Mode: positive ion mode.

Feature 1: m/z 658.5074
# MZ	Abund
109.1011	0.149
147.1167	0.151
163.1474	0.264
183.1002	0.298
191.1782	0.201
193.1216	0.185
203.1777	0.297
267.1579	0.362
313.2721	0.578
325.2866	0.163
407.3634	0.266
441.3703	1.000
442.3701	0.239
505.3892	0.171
Ion formula probably C40H68NO6+. Another ion of the same compound would help confirm this. It comes off at 16.2 min.
Assigned peaks: 505.3892 C31H53O5+; 442.3701 C29H48NO2+; 441.3703 C30H49O2+; 407.3634 C30H47+; 325.2866 C24H37+; 313.2721 C19H37O3+; 267.1579 C15H23O4+; 193.1216 C12H17O2+; 183.1002 C10H15O3+; 147.1167 C11H15+; 109.1011 C8H13+

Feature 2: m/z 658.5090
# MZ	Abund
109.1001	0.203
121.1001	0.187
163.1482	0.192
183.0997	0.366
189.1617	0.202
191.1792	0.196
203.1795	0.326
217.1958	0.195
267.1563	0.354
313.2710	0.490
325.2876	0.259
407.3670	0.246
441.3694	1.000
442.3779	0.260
C40H68NO6+; most likely C40H64O6 as [M+NH4]+. No structure assigned. A better scan would help confirm this. It comes off at 16.2 min.
Assigned peaks: 441.3694 C30H49O2+; 407.3670 C30H47+; 325.2876 C24H37+; 313.2710 C19H37O3+; 267.1563 C15H23O4+; 217.1958 C16H25+; 183.0997 C10H15O3+; 109.1001 C8H13+

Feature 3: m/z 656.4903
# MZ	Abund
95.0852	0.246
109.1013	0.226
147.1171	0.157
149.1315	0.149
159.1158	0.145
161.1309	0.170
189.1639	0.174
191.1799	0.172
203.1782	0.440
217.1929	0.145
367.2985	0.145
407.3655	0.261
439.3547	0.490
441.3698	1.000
Ion formula probably C40H66NO6+. It comes off at 16.4 min.
Assigned peaks: 441.3698 C30H49O2+; 439.3547 C30H47O2+; 407.3655 C30H47+; 367.2985 C26H39O+; 217.1929 C16H25+; 159.1158 C12H15+; 147.1171 C11H15+; 109.1013 C8H13+; 95.0852 C7H11+

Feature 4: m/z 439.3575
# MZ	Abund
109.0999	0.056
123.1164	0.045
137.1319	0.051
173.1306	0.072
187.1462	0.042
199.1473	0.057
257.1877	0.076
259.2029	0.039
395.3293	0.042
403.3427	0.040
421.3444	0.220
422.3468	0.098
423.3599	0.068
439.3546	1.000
Ion formula probably C30H47O2+. It comes off at 16.5 min.
Assigned peaks: 439.3546 C30H47O2+ (precursor); 421.3444 C30H45O+ (loss of H2O); 395.3293 C28H43O+ (loss of C2H4O); 259.2029 C18H27O+; 257.1877 C18H25O+; 199.1473 C15H19+; 187.1462 C14H19+; 173.1306 C13H17+; 137.1319 C10H17+; 109.0999 C8H13+

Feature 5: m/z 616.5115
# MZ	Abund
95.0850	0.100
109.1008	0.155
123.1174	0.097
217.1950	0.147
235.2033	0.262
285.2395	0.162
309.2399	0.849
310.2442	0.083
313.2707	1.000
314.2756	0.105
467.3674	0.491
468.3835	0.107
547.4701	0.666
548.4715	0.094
Ion formula probably C35H70NO7+. It comes off at 16.5 min.
Assigned peaks: 313.2707 C19H37O3+; 309.2399 C19H33O3+; 285.2395 C17H33O3+; 235.2033 C16H27O+; 217.1950 C16H25+; 109.1008 C8H13+; 95.0850 C7H11+

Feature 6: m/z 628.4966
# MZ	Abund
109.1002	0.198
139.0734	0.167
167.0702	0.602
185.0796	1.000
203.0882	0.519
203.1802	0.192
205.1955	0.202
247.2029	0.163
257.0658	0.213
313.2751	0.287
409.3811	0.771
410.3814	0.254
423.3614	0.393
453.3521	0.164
Ion formula probably C39H66NO5+. It comes off at 16.5 min.
Assigned peaks: 453.3521 C27H49O5+; 423.3614 C30H47O+; 410.3814 C29H48N+; 409.3811 C30H49+; 313.2751 C19H37O3+; 247.2029 C17H27O+; 205.1955 C15H25+; 185.0796 C9H13O4+; 167.0702 C9H11O3+; 139.0734 C8H11O2+; 109.1002 C8H13+

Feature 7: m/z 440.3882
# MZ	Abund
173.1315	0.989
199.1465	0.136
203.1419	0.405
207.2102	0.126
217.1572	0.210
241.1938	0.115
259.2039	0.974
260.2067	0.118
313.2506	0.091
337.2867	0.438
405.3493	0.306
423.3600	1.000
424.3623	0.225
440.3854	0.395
Ion formula probably C30H50NO+. It comes off at 16.6 min.
Assigned peaks: 440.3854 C30H50NO+ (precursor); 423.3600 C30H47O+ (loss of NH3); 405.3493 C30H45+ (loss of H2O + NH3); 337.2867 C25H37+; 313.2506 C22H33O+; 259.2039 C18H27O+; 241.1938 C18H25+; 217.1572 C15H21O+; 207.2102 C15H27+; 203.1419 C14H19O+; 199.1465 C15H19+; 173.1315 C13H17+

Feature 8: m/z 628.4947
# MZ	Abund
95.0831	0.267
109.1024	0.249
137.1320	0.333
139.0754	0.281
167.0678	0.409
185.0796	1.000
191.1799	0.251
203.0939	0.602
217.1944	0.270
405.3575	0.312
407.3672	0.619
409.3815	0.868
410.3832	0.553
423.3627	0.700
Ion formula probably C39H66NO5+. It comes off at 16.6 min.
Assigned peaks: 423.3627 C30H47O+; 409.3815 C30H49+; 407.3672 C30H47+; 405.3575 C23H49O5+; 217.1944 C16H25+; 185.0796 C9H13O4+; 139.0754 C8H11O2+; 137.1320 C10H17+; 109.1024 C8H13+

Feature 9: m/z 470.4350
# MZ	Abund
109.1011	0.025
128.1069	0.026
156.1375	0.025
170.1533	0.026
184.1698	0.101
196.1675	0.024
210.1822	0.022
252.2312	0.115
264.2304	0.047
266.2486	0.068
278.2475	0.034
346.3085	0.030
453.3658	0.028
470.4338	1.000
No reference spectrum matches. Tentative formulas, best first: C32H56NO+, score 0.65. If right, neutral C32H55NO, [M+H]+. If C32H56NO+: main product ions: 346.3085 C23H40NO+, 278.2475 C18H32NO+, 266.2486 C17H32NO+, 264.2304 C17H30NO+, 252.2312 C16H30NO+, 196.1675 C12H22NO+, 184.1698 C11H22NO+, 170.1533 C10H20NO+, 156.1375 C9H18NO+, 128.1069 C7H14NO+, 109.1011 C8H13+. It comes off at 16.6 min.

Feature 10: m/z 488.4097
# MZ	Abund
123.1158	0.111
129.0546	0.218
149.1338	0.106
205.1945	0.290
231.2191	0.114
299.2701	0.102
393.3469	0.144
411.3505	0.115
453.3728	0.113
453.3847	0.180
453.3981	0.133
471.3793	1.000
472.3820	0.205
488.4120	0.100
Ion formula probably C31H54NO3+. It comes off at 16.6 min.
Assigned peaks: 488.4120 C31H54NO3+ (precursor); 471.3793 C31H51O3+ (loss of NH3); 453.3728 C31H49O2+ (loss of H2O + NH3); 393.3469 C29H45+ (loss of C2H9NO3); 299.2701 C22H35+; 205.1945 C15H25+; 129.0546 C6H9O3+

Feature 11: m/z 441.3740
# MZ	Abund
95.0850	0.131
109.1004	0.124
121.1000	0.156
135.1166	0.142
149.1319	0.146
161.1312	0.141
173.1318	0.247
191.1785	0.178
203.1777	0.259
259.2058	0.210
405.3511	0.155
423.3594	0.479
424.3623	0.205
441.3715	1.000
Ion formula C30H49O2+; adduct and structure open. Class: Prenol lipids. A better scan would help confirm this. It comes off at 16.6 min.
Assigned peaks: 441.3715 C30H49O2+ (precursor); 423.3594 C30H47O+ (loss of H2O); 405.3511 C30H45+ (loss of 2 H2O); 259.2058 C18H27O+; 173.1318 C13H17+; 109.1004 C8H13+; 95.0850 C7H11+

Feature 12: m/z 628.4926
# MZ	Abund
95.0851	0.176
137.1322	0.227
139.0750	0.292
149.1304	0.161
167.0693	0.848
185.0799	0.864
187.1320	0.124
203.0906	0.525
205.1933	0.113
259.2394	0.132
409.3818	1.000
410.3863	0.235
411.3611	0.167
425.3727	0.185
C39H66NO5+; most likely C39H62O5 as [M+NH4]+. No structure assigned. Class: Prenol lipids. It comes off at 16.7 min.
Assigned peaks: 425.3727 C30H49O+; 411.3611 C29H47O+; 409.3818 C30H49+; 259.2394 C19H31+; 205.1933 C15H25+; 203.0906 C9H15O5+; 187.1320 C10H19O3+; 185.0799 C9H13O4+; 167.0693 C9H11O3+; 139.0750 C8H11O2+; 137.1322 C10H17+; 95.0851 C7H11+

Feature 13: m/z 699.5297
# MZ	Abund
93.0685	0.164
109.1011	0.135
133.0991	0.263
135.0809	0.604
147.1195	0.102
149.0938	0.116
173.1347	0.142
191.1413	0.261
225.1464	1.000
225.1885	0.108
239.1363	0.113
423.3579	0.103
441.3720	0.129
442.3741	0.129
Ion formula probably C42H71N2O6+. It comes off at 16.8 min.
Assigned peaks: 191.1413 C13H19O+; 135.0809 C9H11O+; 133.0991 C10H13+; 109.1011 C8H13+; 93.0685 C7H9+
Ranked candidates for C42H70N2O6 [M+H]+: 0.38 C=C(C=CC=C(CO)C1CCC2(C(CCCO)C(=C(C)C=O)CCC2(O)CCNC)C1O)CCC=C(C)CNC(CCOC)C1CCCCC1; 0.62 something else

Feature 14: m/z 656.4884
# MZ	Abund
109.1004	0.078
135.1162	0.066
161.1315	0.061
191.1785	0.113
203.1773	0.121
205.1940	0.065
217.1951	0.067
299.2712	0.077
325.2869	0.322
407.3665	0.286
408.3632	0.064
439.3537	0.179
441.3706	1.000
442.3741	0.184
Ion formula probably C40H66NO6+. It comes off at 16.8 min.
Assigned peaks: 441.3706 C30H49O2+; 439.3537 C30H47O2+; 408.3632 C29H46N+; 407.3665 C30H47+; 325.2869 C24H37+; 299.2712 C22H35+; 217.1951 C16H25+; 205.1940 C15H25+; 109.1004 C8H13+

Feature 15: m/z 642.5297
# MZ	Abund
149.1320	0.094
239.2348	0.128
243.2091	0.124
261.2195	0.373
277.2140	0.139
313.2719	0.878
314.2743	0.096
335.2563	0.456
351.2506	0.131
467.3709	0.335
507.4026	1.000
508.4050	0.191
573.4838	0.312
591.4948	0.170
Ion formula probably C37H72NO7+. It comes off at 16.8 min.
Assigned peaks: 467.3709 C28H51O5+; 351.2506 C21H35O4+; 335.2563 C21H35O3+; 313.2719 C19H37O3+; 277.2140 C18H29O2+; 261.2195 C18H29O+; 243.2091 C18H27+; 239.2348 C16H31O+

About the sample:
Source given for the study: eudicotyledons
Acquired on: Maxis II q-TOF
Preparation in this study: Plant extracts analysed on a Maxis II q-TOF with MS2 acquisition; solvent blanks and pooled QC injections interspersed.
Project: Various plant parts
